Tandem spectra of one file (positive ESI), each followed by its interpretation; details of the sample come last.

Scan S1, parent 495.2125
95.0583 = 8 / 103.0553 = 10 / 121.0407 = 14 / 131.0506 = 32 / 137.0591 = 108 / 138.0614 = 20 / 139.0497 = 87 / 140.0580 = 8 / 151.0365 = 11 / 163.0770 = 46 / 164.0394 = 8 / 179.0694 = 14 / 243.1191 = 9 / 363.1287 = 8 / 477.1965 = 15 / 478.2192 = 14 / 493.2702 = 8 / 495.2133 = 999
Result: Fragments with one fitting formula: 103.0553 C8H7+. No confident formula. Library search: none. Observed at 209 s.

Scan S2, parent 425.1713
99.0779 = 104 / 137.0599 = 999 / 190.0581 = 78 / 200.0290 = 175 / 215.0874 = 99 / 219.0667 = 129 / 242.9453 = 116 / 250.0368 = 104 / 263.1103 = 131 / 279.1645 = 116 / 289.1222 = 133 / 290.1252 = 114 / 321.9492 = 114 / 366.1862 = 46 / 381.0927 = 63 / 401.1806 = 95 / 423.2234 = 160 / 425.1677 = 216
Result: No confident formula. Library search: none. Observed at 221 s.

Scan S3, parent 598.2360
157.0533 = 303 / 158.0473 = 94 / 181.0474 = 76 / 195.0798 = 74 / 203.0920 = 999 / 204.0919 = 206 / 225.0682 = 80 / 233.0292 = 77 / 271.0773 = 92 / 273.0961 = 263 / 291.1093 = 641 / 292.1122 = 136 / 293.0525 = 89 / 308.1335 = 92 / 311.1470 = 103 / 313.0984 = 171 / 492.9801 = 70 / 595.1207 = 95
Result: Ion formula probably C24H40NO16+. This ion alone may not settle the call. Observed at 215 s.
Annotated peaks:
  157.0533 C10H7NO+•
  195.0798 C14H11O+
  203.0920 C9H15O5+
  204.0919 C16H12+•
  233.0292 C8H9O8+
  271.0773 C19H11O2+
  273.0961 C12H17O7+
  291.1093 C12H19O8+
  308.1335 C12H22NO8+
  311.1470 C16H23O6+

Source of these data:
Species: Homo sapiens
Instrument: maXis
Study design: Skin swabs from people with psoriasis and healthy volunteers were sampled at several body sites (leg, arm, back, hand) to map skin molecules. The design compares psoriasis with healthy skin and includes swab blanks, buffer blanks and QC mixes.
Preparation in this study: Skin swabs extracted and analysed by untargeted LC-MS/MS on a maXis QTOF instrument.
Material: skin swab
Clinical group: psoriasis
Data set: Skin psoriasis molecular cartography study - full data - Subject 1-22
